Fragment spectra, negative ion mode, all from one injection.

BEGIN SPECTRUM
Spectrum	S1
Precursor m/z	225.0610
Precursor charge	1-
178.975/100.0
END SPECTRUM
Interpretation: Ion formula probably C7H13O8-. This scan alone may not settle the call. Some main peaks are unassigned, so the spectrum may be mixed. tR 14.9 min. CE 35.

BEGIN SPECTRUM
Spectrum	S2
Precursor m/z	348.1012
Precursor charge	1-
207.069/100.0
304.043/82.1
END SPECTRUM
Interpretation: Ion formula probably C16H18N3O4S-. This scan alone may not settle the call. tR 14.9 min. CE 35.

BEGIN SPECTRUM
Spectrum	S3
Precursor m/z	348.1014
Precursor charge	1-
207.087/100.0 = C12H15OS-
304.038/81.6 = C13H10N3O4S- (loss of C3H8)
END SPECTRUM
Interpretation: [M-H]- of C16H19N3O4S; a weak lead is Ampicillin, CC1(C)SC2C(NC(=O)C(N)c3ccccc3)C(=O)N2C1C(=O)O or something close to it. This scan alone may not settle the call. Confidence 0.54. tR 14.9 min. CE 35.
Chance of each structure for C16H19N3O4S [M-H]-: Ampicillin, CC1(C)SC2C(NC(=O)C(N)c3ccccc3)C(=O)N2C1C(=O)O, p=54%; Penicillin T, CC1(C)SC2C(NC(=O)Cc3ccc(N)cc3)C(=O)N2C1C(=O)O, p=3%; not listed, p=43%

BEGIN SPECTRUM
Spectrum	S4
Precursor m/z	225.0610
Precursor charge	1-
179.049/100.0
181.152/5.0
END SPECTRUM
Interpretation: Ion formula probably C7H13O8-. Another ion of the same compound would help confirm this. Some main peaks are unassigned, so the spectrum may be mixed. tR 15.1 min. CE 35.

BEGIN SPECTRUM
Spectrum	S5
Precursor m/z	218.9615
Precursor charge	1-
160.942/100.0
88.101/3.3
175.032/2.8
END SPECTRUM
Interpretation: The ion is C8H5Cl2O3-. This scan alone may not settle the call. Some main peaks are unassigned, so the spectrum may be mixed. tR 15.0 min. CE 35.

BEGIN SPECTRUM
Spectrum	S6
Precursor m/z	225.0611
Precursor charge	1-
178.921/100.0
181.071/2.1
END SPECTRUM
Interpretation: Ion formula probably C7H13O8-. Another ion of the same compound would help confirm this. Some main peaks are unassigned, so the spectrum may be mixed. tR 15.1 min. CE 35.

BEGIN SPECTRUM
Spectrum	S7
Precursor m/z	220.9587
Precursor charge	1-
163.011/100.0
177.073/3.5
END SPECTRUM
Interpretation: Ion formula probably C8H5Cl2O3-. The selected precursor is its M+2 isotope peak. tR 14.9 min. CE 35.

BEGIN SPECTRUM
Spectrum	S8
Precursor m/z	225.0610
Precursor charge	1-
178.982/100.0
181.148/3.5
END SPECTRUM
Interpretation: Ion formula probably C7H13O8-. Another ion of the same compound would help confirm this. Some main peaks are unassigned, so the spectrum may be mixed. tR 15.1 min. CE 35.

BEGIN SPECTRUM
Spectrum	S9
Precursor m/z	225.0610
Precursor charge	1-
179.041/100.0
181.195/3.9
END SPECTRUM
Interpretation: Ion formula probably C7H13O8-. Another ion of the same compound would help confirm this. Some main peaks are unassigned, so the spectrum may be mixed. tR 15.0 min. CE 35.

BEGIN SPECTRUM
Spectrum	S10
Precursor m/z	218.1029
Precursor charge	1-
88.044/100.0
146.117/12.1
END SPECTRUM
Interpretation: Ion formula probably C9H16NO5-. This scan alone may not settle the call. Some main peaks are unassigned, so the spectrum may be mixed. tR 15.1 min. CE 35.

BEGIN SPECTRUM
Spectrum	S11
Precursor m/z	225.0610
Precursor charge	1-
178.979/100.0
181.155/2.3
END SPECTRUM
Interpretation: Ion formula probably C7H13O8-. Another ion of the same compound would help confirm this. Some main peaks are unassigned, so the spectrum may be mixed. tR 15.0 min. CE 35.

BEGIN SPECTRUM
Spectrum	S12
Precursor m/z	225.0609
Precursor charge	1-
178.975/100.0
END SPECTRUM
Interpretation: Ion formula probably C7H13O8-. This scan alone may not settle the call. Some main peaks are unassigned, so the spectrum may be mixed. tR 14.9 min. CE 35.

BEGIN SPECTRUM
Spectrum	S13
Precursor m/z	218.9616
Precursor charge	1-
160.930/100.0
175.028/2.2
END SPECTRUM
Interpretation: The ion is C8H5Cl2O3-. This scan alone may not settle the call. Some main peaks are unassigned, so the spectrum may be mixed. tR 14.9 min. CE 35.

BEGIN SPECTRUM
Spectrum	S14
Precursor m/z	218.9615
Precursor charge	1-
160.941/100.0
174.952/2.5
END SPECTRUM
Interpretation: Ion formula probably C8H5Cl2O3-. Some main peaks are unassigned, so the spectrum may be mixed. tR 15.0 min. CE 35.

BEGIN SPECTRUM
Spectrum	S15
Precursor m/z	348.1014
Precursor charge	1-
207.039/100.0 = C9H7N2O4-
304.076/82.1 = C14H14N3O3S- (loss of C2H4O)
END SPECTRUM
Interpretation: [M-H]- of C16H19N3O4S; a weak lead is Ampicillin, CC1(C)SC2C(NC(=O)C(N)c3ccccc3)C(=O)N2C1C(=O)O or something close to it. This scan alone may not settle the call. Confidence 0.54. tR 15.0 min. CE 35.
Chance of each structure for C16H19N3O4S [M-H]-: Ampicillin, CC1(C)SC2C(NC(=O)C(N)c3ccccc3)C(=O)N2C1C(=O)O, p=54%; Penicillin T, CC1(C)SC2C(NC(=O)Cc3ccc(N)cc3)C(=O)N2C1C(=O)O, p=3%; not listed, p=43%

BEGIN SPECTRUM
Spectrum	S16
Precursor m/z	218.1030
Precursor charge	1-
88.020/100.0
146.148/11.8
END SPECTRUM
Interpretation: Ion formula probably C9H16NO5-. This scan alone may not settle the call. Confidence 0.88. tR 15.1 min. CE 35.
Chance of each structure for C9H17NO5 [M-H]-: pantothenic acid, CC(C)(CO)C(O)C(=O)NCCC(=O)O, p=21%; not listed, p=79%

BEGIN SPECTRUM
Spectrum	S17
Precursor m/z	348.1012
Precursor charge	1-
207.094/100.0 = C14H11N2-
304.183/85.2
END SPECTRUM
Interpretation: [M-H]- of C16H19N3O4S; a weak lead is Ampicillin, CC1(C)SC2C(NC(=O)C(N)c3ccccc3)C(=O)N2C1C(=O)O or something close to it. This scan alone may not settle the call. Confidence 0.54. tR 15.0 min. CE 35.
Chance of each structure for C16H19N3O4S [M-H]-: Ampicillin, CC1(C)SC2C(NC(=O)C(N)c3ccccc3)C(=O)N2C1C(=O)O, p=54%; Penicillin T, CC1(C)SC2C(NC(=O)Cc3ccc(N)cc3)C(=O)N2C1C(=O)O, p=3%; not listed, p=43%

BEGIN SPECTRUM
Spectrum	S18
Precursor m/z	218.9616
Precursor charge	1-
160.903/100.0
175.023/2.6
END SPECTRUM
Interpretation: Ion formula probably C8H5Cl2O3-. This scan alone may not settle the call. Some main peaks are unassigned, so the spectrum may be mixed. tR 14.9 min. CE 35.

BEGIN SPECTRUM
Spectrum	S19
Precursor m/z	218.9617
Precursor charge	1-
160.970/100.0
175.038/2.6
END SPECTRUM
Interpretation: Ion formula probably C8H5Cl2O3-. Some main peaks are unassigned, so the spectrum may be mixed. tR 14.9 min. CE 35.

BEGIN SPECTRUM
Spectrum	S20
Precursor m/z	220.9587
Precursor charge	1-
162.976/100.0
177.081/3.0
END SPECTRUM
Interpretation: Ion formula probably C8H5Cl2O3-. The selected precursor is its M+2 isotope peak. tR 14.9 min. CE 35.

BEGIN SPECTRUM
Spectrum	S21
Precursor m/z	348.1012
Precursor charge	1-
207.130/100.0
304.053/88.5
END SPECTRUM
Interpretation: Ion formula probably C16H18N3O4S-. This scan alone may not settle the call. Some main peaks are unassigned, so the spectrum may be mixed. tR 15.0 min. CE 35.

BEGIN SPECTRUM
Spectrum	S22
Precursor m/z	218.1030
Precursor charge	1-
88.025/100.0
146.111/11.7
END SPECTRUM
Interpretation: Ion formula probably C9H16NO5-. This scan alone may not settle the call. Some main peaks are unassigned, so the spectrum may be mixed. tR 15.1 min. CE 35.

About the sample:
Listed for the study as a whole: Jatropha curcas, blank sample
Instrument: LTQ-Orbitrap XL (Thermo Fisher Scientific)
Run details: isolate: KDRI2022_SE15_JC0003; tissue: fruit; dev stage: stage 3
Project: Comparison of fruit metabolites among developmental stages of Jatropha curcas
Repository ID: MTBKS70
